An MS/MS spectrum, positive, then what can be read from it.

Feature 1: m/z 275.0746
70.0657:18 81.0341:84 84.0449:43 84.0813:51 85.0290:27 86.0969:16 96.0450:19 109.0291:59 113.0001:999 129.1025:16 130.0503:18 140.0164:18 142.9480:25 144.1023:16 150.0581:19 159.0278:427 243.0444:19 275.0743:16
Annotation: [M+Na]+ of C10H12N4O4; best candidate, uncertain: Deoxyinosine, O=c1[nH]cnc2c1ncn2C1CC(O)C(CO)O1. This ion alone may not settle the call. Estimated probability 0.64. Retention time: 26 s.
Fragment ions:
- m/z 81.0341 C5H5O+
- m/z 84.0449 C4H6NO+
- m/z 84.0813 C5H10N+
- m/z 109.0291 C6H5O2+
- m/z 159.0278 C5H4N4NaO+
- m/z 275.0743 C10H12N4NaO4+ (precursor)

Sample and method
Acquired on: Q Exactive Plus
Study design: Golden Syrian hamsters were infected with Leishmania donovani, some also given antibiotics (ABX), alongside naive controls. Liver, gut and spleen extracts were profiled by untargeted LC-MS to find metabolites perturbed by infection in each organ.
Method: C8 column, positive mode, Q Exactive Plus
Run type: pooled QC
Dataset: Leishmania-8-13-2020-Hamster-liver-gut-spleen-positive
